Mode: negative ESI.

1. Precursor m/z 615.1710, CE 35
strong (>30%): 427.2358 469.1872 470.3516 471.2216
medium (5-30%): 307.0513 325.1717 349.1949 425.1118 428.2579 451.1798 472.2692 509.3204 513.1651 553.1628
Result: Ion formula C30H31O14-; adduct and structure open. This scan alone may not settle the call. Some main peaks are unassigned, so the spectrum may be mixed. RT = 55.7 min

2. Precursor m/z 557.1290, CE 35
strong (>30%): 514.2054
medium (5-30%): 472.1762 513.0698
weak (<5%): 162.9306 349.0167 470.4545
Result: Best ion formula, uncertain: C27H25O13-. This scan alone may not settle the call. Some main peaks are unassigned, so the spectrum may be mixed. RT = 55.6 min

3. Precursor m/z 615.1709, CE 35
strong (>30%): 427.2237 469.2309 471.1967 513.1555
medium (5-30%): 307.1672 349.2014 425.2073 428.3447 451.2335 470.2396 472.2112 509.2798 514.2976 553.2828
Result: Ion formula C30H31O14-; adduct and structure open. This scan alone may not settle the call. Some main peaks are unassigned, so the spectrum may be mixed. RT = 55.7 min

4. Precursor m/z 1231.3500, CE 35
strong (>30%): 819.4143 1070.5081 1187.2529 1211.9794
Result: Best ion formula, uncertain: C60H63O28-. Some main peaks are unassigned, so the spectrum may be mixed. RT = 55.8 min

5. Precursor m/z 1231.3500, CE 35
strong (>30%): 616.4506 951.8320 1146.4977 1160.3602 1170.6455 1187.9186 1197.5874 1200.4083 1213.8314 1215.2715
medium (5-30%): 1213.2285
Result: Best ion formula, uncertain: C60H63O28-. This ion alone may not settle the call. Some main peaks are unassigned, so the spectrum may be mixed. RT = 55.9 min

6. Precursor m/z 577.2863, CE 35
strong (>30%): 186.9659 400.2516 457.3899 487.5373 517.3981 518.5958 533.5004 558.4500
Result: Best ion formula, uncertain: C27H45O13-. This scan alone may not settle the call. Some main peaks are unassigned, so the spectrum may be mixed. RT = 55.2 min

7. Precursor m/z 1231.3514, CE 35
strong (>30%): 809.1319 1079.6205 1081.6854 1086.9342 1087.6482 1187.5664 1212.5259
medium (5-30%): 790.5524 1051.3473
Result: Best ion formula, uncertain: C60H63O28-. This ion alone may not settle the call. Some main peaks are unassigned, so the spectrum may be mixed. RT = 55.8 min

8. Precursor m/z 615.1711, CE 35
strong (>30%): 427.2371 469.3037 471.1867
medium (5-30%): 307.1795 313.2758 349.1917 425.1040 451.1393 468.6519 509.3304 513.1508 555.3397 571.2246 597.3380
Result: Ion formula C30H31O14-; adduct and structure open. This scan alone may not settle the call. Some main peaks are unassigned, so the spectrum may be mixed. RT = 55.5 min

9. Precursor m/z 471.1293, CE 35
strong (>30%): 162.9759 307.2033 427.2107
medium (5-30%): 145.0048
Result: Ion formula C24H23O10-; adduct and structure open. This scan alone may not settle the call. Some main peaks are unassigned, so the spectrum may be mixed. RT = 55.3 min

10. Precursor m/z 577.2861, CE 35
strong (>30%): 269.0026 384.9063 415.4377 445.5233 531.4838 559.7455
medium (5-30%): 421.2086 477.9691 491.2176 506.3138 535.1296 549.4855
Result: Best ion formula, uncertain: C27H45O13-. This scan alone may not settle the call. Some main peaks are unassigned, so the spectrum may be mixed. RT = 55.1 min

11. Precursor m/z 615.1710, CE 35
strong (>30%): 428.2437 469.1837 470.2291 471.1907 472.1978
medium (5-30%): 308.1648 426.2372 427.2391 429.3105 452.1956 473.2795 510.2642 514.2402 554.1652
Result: Ion formula C30H31O14-; adduct and structure open. This scan alone may not settle the call. Some main peaks are unassigned, so the spectrum may be mixed. RT = 55.7 min

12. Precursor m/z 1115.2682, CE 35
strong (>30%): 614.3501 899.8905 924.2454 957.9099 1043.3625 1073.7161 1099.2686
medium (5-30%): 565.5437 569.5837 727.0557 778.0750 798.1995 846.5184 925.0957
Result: Best ion formula, uncertain: C54H51O26-. This ion alone may not settle the call. Some main peaks are unassigned, so the spectrum may be mixed. RT = 55.2 min

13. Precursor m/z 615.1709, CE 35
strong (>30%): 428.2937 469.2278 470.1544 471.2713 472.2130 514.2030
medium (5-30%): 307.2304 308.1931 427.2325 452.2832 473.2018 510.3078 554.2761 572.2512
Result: Ion formula C30H31O14-; adduct and structure open. This scan alone may not settle the call. Some main peaks are unassigned, so the spectrum may be mixed. RT = 55.7 min

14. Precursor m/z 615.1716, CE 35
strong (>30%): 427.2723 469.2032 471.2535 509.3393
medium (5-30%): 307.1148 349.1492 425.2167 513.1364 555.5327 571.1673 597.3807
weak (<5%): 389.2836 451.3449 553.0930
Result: Ion formula C30H31O14-; adduct and structure open. This scan alone may not settle the call. Some main peaks are unassigned, so the spectrum may be mixed. RT = 55.4 min

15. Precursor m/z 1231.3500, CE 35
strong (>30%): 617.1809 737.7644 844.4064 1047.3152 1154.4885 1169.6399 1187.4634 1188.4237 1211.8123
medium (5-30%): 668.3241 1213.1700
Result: Best ion formula, uncertain: C60H63O28-. This ion alone may not settle the call. Some main peaks are unassigned, so the spectrum may be mixed. RT = 55.8 min

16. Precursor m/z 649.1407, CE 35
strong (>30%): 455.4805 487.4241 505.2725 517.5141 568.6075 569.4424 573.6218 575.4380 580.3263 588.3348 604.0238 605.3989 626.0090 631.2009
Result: Best ion formula, uncertain: C29H29O17-. Some main peaks are unassigned, so the spectrum may be mixed. RT = 55.4 min

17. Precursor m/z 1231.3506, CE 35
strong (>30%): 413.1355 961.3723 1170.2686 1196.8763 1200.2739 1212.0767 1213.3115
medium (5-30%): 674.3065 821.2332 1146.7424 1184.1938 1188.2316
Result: Best ion formula, uncertain: C60H63O28-. This ion alone may not settle the call. Some main peaks are unassigned, so the spectrum may be mixed. RT = 55.8 min

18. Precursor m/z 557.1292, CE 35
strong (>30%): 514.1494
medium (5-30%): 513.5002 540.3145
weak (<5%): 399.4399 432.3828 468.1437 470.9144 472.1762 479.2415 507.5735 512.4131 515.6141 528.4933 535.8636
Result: Best ion formula, uncertain: C27H25O13-. This scan alone may not settle the call. Some main peaks are unassigned, so the spectrum may be mixed. RT = 55.6 min

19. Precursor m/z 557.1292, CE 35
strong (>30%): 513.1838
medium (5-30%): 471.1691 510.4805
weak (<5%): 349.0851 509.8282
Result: Best ion formula, uncertain: C27H25O13-. This scan alone may not settle the call. Some main peaks are unassigned, so the spectrum may be mixed. RT = 55.6 min

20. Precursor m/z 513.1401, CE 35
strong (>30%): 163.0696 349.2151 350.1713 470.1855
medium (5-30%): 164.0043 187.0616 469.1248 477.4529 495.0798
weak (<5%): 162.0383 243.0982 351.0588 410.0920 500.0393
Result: Ion formula C26H25O11-; adduct and structure open. This scan alone may not settle the call. Some main peaks are unassigned, so the spectrum may be mixed. RT = 55.5 min

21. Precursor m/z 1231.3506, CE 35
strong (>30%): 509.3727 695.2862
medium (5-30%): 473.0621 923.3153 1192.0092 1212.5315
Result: Best ion formula, uncertain: C60H63O28-. This ion alone may not settle the call. RT = 55.8 min

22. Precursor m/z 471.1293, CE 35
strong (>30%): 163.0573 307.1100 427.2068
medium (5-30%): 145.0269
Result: Ion formula C24H23O10-; adduct and structure open. This scan alone may not settle the call. Some main peaks are unassigned, so the spectrum may be mixed. RT = 55.3 min

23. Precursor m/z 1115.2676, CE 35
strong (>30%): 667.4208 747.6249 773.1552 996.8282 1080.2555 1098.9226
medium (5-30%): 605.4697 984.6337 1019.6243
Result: Best ion formula, uncertain: C54H51O26-. This ion alone may not settle the call. Some main peaks are unassigned, so the spectrum may be mixed. RT = 55.2 min

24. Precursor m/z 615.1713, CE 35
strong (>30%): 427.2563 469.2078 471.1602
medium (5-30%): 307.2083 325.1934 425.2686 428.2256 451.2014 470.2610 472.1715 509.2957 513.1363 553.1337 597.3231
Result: Ion formula C30H31O14-; adduct and structure open. This scan alone may not settle the call. Some main peaks are unassigned, so the spectrum may be mixed. RT = 55.7 min

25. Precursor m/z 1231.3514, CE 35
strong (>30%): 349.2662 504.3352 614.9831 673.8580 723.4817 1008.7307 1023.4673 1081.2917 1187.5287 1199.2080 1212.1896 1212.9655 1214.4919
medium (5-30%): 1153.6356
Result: Best ion formula, uncertain: C60H63O28-. This ion alone may not settle the call. Some main peaks are unassigned, so the spectrum may be mixed. RT = 55.8 min

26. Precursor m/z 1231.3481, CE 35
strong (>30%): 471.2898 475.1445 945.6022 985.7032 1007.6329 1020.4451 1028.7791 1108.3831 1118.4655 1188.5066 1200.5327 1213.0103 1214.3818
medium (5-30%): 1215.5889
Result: Best ion formula, uncertain: C60H63O28-. This ion alone may not settle the call. Some main peaks are unassigned, so the spectrum may be mixed. RT = 55.9 min

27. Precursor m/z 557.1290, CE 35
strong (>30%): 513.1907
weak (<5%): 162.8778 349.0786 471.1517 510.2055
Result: Best ion formula, uncertain: C27H25O13-. This scan alone may not settle the call. Some main peaks are unassigned, so the spectrum may be mixed. RT = 55.5 min

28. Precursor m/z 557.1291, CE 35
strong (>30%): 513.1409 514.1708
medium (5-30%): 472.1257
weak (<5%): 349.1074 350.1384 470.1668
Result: Best ion formula, uncertain: C27H25O13-. This scan alone may not settle the call. Some main peaks are unassigned, so the spectrum may be mixed. RT = 55.5 min

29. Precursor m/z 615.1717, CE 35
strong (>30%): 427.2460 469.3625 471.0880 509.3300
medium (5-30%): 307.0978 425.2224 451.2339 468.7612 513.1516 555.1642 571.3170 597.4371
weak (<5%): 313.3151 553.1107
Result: Ion formula C30H31O14-; adduct and structure open. This scan alone may not settle the call. Some main peaks are unassigned, so the spectrum may be mixed. RT = 55.4 min

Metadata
Listed for the study as a whole: Petroselinum crispum, blank sample
Acquired on: LTQ-FT (Thermo Fisher Scientific)
Sample metadata: organism: Petroselinum crispum; cultivar: Paramount; tissue: shoot
Project: LC-MS analysis of parsley
